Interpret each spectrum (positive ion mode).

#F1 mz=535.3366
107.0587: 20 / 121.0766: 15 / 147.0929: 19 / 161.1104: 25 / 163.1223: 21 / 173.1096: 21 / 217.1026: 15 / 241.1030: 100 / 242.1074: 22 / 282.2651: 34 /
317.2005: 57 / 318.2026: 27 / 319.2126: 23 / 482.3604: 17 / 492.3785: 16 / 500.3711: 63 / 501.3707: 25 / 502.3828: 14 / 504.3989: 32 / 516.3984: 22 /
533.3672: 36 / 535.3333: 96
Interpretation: By mass alone: 163.1223 C10H15N2+. No formula scored well. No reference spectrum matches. Observed at 6.4 min.

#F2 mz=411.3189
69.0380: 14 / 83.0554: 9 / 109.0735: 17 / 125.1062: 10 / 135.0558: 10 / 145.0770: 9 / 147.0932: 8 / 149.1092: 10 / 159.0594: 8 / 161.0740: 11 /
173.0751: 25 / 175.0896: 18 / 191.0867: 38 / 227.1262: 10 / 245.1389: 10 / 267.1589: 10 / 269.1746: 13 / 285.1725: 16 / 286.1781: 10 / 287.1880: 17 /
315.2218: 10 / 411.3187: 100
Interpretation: No formula scored well. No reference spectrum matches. Observed at 6.5 min.

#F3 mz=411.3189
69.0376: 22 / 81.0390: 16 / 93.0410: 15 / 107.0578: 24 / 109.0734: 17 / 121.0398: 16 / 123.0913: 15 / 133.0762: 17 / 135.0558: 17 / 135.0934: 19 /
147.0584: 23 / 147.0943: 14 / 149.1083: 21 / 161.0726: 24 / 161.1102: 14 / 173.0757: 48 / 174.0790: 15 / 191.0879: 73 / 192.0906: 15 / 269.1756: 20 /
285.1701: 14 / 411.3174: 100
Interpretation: By mass alone: 123.0913 C7H11N2+. No formula scored well. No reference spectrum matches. Observed at 6.5 min.

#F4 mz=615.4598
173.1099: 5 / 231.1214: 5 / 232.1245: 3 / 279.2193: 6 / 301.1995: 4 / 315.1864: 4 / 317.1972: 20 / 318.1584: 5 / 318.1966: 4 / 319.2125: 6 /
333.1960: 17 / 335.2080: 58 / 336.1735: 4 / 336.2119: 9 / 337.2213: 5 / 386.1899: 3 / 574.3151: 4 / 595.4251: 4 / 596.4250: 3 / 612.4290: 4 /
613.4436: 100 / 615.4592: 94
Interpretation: Ranked ion formulas (unconfirmed): C33H63N2O8+ (score 0.81, explains 79%). The first would be C33H62N2O8 as [M+H]+. Under C33H63N2O8+: main product ions: 337.2213 C16H33O7+, 335.2080 C16H31O7+, 333.1960 C22H25N2O+, 319.2125 C16H31O6+, 317.1972 C16H29O6+, 301.1995 C16H29O5+, 231.1214 C11H19O5+. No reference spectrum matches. Observed at 6.5 min.

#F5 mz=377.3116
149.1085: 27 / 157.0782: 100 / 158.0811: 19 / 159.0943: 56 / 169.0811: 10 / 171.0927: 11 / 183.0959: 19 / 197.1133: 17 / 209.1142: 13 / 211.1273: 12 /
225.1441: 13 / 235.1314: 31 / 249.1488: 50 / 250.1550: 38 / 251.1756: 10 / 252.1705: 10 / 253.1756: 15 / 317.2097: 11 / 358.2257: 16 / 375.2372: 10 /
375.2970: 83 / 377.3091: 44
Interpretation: No formula scored well. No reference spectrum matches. Observed at 6.5 min.

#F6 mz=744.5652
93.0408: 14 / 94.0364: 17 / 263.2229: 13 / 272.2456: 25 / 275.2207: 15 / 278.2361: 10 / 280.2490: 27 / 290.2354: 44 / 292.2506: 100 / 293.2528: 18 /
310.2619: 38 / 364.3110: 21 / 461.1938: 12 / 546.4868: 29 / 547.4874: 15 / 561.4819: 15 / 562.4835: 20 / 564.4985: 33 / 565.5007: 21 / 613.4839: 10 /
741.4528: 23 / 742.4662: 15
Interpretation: Losses from the precursor: C6H12O6 to 564.4985. No formula scored well. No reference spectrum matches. Observed at 6.6 min.

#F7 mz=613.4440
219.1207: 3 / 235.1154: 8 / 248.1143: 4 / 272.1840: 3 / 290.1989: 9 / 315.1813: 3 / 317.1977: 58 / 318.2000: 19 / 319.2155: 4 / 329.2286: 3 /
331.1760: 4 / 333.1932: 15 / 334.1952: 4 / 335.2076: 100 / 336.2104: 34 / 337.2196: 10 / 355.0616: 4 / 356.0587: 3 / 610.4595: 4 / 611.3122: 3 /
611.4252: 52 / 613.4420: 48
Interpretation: Tentative composition C38H61O6+. A better scan would help confirm this. Observed at 6.6 min.

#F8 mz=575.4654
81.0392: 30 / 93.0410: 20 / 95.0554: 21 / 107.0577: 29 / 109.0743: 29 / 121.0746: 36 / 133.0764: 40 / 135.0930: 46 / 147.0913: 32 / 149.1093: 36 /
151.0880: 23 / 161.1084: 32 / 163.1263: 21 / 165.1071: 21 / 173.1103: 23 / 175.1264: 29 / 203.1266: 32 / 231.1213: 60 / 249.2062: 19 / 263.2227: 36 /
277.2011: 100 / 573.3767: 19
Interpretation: By mass alone: 147.0913 C9H11N2+. No formula scored well. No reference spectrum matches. Observed at 6.7 min.

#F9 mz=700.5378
188.0508: 7 / 215.0641: 7 / 231.1939: 14 / 245.2106: 6 C14H29O3+ / 248.2220: 100 C13H30NO3+ / 249.2250: 21 / 258.2269: 6 / 262.2388: 29 C14H32NO3+ / 263.2406: 8 / 266.2329: 11 /
272.2450: 14 / 276.2561: 9 / 368.3075: 10 C26H40O+• / 423.2211: 16 / 502.4592: 26 / 503.4611: 9 / 504.4738: 8 / 520.4691: 16 / 521.4710: 7 / 599.5027: 12 /
600.5095: 7 / 682.5258: 7 C39H72NO8+
Interpretation: A weak lead: HexCer 33:2;O3, C39H73NO9, [M+H]+. Observed at 6.7 min.

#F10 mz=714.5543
133.0762: 3 / 233.2102: 3 / 245.2106: 15 C14H29O3+ / 246.2144: 3 / 258.2278: 3 / 262.2385: 100 C14H32NO3+ / 263.2415: 22 / 272.2445: 18 / 273.2475: 3 / 276.2551: 18 /
277.2583: 4 / 280.2502: 10 / 338.2950: 4 / 350.2964: 3 / 368.3073: 12 C26H40O+• / 516.4742: 27 / 517.4775: 11 / 518.4871: 8 / 534.4857: 15 C34H64NO3+ / 535.4893: 7 /
696.5424: 8 C40H74NO8+ / 697.5463: 4
Interpretation: Ion C40H76NO9+, likely [M+H]+ of C40H75NO9; structure open. Observed at 6.9 min.

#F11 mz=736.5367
320.2446: 1 C16H34NO5+ / 482.3059: 1 / 597.4877: 1 / 619.4703: 1 / 620.4724: 1 / 717.4496: 1 / 736.5364: 100 C40H75NNaO9+ precursor
Interpretation: Likely the lipid HexCer 34:2;O3 (C40H75NO9, [M+Na]+). This ion alone may not settle the call. Observed at 6.9 min.

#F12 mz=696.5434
135.0924: 9 / 147.0925: 6 / 154.9898: 6 / 245.2098: 15 C14H29O3+ / 259.2305: 5 / 262.2391: 100 C14H32NO3+ / 263.2421: 19 / 272.2454: 12 / 276.2560: 15 / 280.2490: 10 /
337.2605: 11 C20H35NO3+• / 368.3046: 6 / 516.4747: 18 / 517.4767: 12 C38H61+ / 518.4898: 11 / 523.4481: 5 / 541.4574: 7 / 597.4866: 64 C39H65O4+ / 598.4899: 25 / 599.5002: 34 C39H67O4+ /
600.5064: 9 / 693.4445: 5
Interpretation: Tentative composition C40H74NO8+. This ion alone may not settle the call. Observed at 6.9 min.

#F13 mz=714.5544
118.0598: 8 / 245.2111: 18 C14H29O3+ / 262.2380: 100 C14H32NO3+ / 263.2413: 22 / 272.2451: 18 / 276.2548: 16 C15H34NO3+ / 280.2491: 13 / 305.1250: 8 / 338.2958: 7 / 368.3056: 12 C26H40O+• /
516.4739: 28 / 517.4789: 12 / 518.4878: 6 / 534.4866: 19 C34H64NO3+ / 535.4876: 9 C38H63O+ / 575.5013: 27 C37H67O4+ / 576.5059: 9 / 599.5008: 30 C39H67O4+ / 600.5073: 12 / 621.4866: 10 /
696.5385: 11 C40H74NO8+ / 697.5443: 7
Interpretation: A weak lead: HexCer 34:2;O3, C40H75NO9, [M+H]+. Observed at 6.9 min.

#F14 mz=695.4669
109.0743: 5 / 121.0753: 4 / 123.0905: 3 / 135.0892: 3 / 147.0923: 4 / 163.1260: 4 / 173.1116: 5 / 261.2083: 8 / 263.2204: 4 C14H31O4+ / 271.1170: 12 /
317.2367: 4 / 337.2631: 6 / 523.4475: 9 / 524.4568: 3 / 541.4600: 8 C36H61O3+ / 542.4622: 4 / 597.4869: 100 C39H65O4+ / 598.4908: 49 / 599.5035: 22 C39H67O4+ / 600.5066: 6 /
693.4421: 4 / 695.4665: 21 C39H68O8P+ precursor
Interpretation: Tentative composition C39H68O8P+. Observed at 7.0 min.

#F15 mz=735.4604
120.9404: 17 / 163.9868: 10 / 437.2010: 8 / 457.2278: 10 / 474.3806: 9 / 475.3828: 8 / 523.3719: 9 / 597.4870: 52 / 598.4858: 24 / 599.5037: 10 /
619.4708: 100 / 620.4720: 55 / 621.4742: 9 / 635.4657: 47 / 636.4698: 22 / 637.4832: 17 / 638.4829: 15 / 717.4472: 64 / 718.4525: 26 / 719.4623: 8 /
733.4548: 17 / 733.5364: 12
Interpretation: Tentative composition C39H69NaO9P+. A better scan would help confirm this. Observed at 7.0 min.

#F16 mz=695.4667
95.0557: 10 / 135.0924: 7 / 147.0918: 7 / 154.9903: 7 / 243.1955: 6 C14H27O3+ / 261.2060: 9 C14H29O4+ / 262.2353: 5 / 263.2258: 12 / 271.1177: 7 / 337.2643: 8 /
523.4398: 8 / 524.3732: 6 / 541.4576: 9 / 595.4701: 6 C39H63O4+ / 597.4875: 100 C39H65O4+ / 598.4908: 55 / 599.5004: 51 C39H67O4+ / 600.5057: 22 / 692.4595: 9 / 692.5248: 6 /
693.4492: 9 / 695.4681: 29 C39H68O8P+ precursor
Interpretation: Tentative composition C39H68O8P+. Observed at 7.0 min.

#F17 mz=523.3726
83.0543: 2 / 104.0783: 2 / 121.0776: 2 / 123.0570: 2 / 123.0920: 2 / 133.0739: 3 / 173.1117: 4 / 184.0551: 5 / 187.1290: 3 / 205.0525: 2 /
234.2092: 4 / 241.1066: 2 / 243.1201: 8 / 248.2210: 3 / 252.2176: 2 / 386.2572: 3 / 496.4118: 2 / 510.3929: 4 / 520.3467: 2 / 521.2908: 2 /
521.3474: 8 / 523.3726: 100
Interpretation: By mass alone: 123.0920 C7H11N2+. No formula scored well. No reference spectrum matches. Observed at 7.0 min.

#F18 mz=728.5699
133.0772: 2 / 247.2258: 4 C14H31O3+ / 259.2273: 15 C15H31O3+ / 260.2311: 3 / 272.2448: 17 / 273.2475: 3 / 276.2548: 100 C15H34NO3+ / 277.2578: 23 / 294.2669: 9 / 310.2619: 3 /
338.2948: 4 / 350.2955: 4 / 368.3067: 14 C26H40O+• / 369.3099: 4 / 518.4894: 3 / 530.4901: 25 / 531.4940: 11 / 532.5043: 8 / 548.5015: 16 C35H66NO3+ / 549.5046: 7 /
710.5571: 9 C41H76NO8+ / 711.5607: 4
Interpretation: Likely the lipid HexCer 35:2;O3 (C41H77NO9, [M+H]+). A better scan would help confirm this. Observed at 7.1 min.

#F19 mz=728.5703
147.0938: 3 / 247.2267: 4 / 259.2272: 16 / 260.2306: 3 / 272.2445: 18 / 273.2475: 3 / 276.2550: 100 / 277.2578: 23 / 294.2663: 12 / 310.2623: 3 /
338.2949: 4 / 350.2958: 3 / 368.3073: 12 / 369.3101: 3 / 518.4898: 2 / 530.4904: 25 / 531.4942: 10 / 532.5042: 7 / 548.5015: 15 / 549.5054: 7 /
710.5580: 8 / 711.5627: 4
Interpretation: Tentative composition C41H78NO9+. A better scan would help confirm this. Observed at 7.1 min.

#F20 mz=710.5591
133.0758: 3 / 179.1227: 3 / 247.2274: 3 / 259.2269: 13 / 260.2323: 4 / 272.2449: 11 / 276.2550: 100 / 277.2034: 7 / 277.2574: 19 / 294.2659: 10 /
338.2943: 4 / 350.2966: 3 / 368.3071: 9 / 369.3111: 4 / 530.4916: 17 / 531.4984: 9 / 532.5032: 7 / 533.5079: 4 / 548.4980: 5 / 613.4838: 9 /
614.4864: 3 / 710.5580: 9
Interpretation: Tentative composition C41H76NO8+. A better scan would help confirm this. Observed at 7.1 min.

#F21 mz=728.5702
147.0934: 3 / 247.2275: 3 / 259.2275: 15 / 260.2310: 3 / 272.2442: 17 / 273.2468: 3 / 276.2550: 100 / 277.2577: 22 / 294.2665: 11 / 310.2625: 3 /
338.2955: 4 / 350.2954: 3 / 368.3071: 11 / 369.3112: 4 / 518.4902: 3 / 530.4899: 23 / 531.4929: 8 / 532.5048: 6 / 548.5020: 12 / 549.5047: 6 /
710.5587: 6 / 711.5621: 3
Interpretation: Tentative composition C41H78NO9+. A better scan would help confirm this. Observed at 7.1 min.

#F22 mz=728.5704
247.2284: 3 / 259.2273: 15 C15H31O3+ / 260.2304: 3 / 264.2538: 3 / 272.2439: 15 / 276.2546: 100 C15H34NO3+ / 277.2568: 23 / 294.2664: 11 / 310.2639: 3 / 338.2931: 5 /
368.3074: 11 C26H40O+• / 369.3111: 3 / 518.4884: 3 / 530.4903: 20 / 531.4932: 12 C39H63+ / 532.4988: 6 / 548.4999: 15 / 549.5059: 8 C39H65O+ / 613.4771: 3 / 635.4645: 22 /
710.5573: 7 C41H76NO8+ / 711.5569: 5
Interpretation: Tentative composition C41H78NO9+. A better scan would help confirm this. Observed at 7.2 min.

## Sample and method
Species named by the depositors: Several mushrooms species
MS platform: impact HD
Setting: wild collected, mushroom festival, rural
Extract: methanol
Material: mushroom fruiting body tissue
Data set: Mount Pisgah Mushrooms 2019 Samples
